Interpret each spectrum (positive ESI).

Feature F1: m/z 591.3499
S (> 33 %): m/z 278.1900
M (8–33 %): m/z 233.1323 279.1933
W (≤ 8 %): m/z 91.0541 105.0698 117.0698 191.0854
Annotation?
Fragments with one fitting formula: 117.0698 C9H9+, 91.0541 C7H7+. No confident formula. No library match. Observed at 272 s.

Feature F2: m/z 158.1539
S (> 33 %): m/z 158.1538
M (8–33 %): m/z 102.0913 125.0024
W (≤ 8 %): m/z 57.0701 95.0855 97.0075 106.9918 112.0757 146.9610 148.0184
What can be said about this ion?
Composition C9H20NO+; not identified further. Observed at 276 s.

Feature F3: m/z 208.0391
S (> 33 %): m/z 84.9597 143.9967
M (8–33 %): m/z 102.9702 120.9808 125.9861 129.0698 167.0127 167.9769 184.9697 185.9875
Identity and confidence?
Probably not a sample metabolite as such: calcium adduct ion, CaC7H10N3O2+. Observed at 277 s.

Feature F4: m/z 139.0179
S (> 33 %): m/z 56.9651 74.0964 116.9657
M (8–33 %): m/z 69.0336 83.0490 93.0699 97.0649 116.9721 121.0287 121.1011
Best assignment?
Probably not a sample metabolite as such: calcium adduct ion, CaC4H7N2O+. Observed at 278 s.

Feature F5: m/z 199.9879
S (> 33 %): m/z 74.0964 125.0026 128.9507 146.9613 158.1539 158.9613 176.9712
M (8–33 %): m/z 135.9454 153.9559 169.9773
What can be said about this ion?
Probably not a sample metabolite as such: iron adduct ion, FeC5H8N2O3+. Observed at 279 s.

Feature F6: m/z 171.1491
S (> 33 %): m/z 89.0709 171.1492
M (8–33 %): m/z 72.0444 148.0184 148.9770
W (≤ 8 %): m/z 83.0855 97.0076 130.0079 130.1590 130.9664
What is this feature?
[M+H]+ of C9H18N2O; a weak lead is 3-Cyclohexyl-1,1-dimethylurea, CN(C)C(=O)NC1CCCCC1 or something close to it. Observed at 281 s.
Annotated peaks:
  72.0444 = C3H6NO+ (loss of C6H13N)
  83.0855 = C6H11+ (loss of C3H8N2O)
  89.0709 = C3H9N2O+ (loss of C6H10)
  171.1492 = precursor
Chance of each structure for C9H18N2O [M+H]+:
  3-Cyclohexyl-1,1-dimethylurea, CN(C)C(=O)NC1CCCCC1 (0.48)
  not listed (0.52)

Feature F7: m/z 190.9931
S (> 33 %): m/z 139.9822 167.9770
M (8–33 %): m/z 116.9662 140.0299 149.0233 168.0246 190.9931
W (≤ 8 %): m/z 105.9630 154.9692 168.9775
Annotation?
Likely inorganic or metal-containing ion. Observed at 283 s.

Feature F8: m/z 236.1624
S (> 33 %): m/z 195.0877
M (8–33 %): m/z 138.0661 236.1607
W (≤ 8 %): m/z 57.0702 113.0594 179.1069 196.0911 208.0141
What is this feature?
Composition C12H23NNaO2+; not identified further. Another ion of the same compound would help confirm this. Some main peaks are unassigned, so the spectrum may be mixed. Observed at 284 s.

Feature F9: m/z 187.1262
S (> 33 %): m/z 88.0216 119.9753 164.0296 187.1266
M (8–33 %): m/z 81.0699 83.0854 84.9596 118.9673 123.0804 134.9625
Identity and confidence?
Ion formula probably C9H19N2S+. The call may need more than this one scan. Observed at 284 s.

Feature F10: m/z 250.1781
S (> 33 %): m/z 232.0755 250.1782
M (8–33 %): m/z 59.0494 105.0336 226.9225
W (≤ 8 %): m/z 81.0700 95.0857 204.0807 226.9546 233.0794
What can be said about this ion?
Composition C13H25NNaO2+; not identified further. Another ion of the same compound would help confirm this. Observed at 286 s.

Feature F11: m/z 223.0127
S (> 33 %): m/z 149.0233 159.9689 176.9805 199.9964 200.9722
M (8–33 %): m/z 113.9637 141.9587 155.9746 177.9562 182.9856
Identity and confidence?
Likely inorganic or metal-containing ion. Observed at 287 s.

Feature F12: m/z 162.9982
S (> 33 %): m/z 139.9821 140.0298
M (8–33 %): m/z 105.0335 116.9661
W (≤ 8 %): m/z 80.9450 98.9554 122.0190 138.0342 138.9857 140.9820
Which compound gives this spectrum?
Likely inorganic or metal-containing ion. This scan alone may not settle the call. Observed at 288 s.

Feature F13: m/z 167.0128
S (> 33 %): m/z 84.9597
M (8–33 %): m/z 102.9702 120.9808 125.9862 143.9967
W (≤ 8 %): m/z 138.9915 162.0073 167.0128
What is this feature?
Likely inorganic or metal-containing ion. Observed at 288 s.

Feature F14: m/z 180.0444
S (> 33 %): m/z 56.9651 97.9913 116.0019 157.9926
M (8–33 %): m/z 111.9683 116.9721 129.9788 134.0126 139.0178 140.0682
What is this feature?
Probably not a sample metabolite as such: calcium adduct ion, CaC6H10N3O+. Observed at 289 s.

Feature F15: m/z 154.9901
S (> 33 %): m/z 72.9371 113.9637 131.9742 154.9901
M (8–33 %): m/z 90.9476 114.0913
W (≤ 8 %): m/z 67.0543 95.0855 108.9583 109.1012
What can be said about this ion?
Likely inorganic or metal-containing ion. Observed at 293 s.

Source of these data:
MS platform: Q Exactive
Method: C18 positive ESI Q Exactive Plus
Run type: standard
Title: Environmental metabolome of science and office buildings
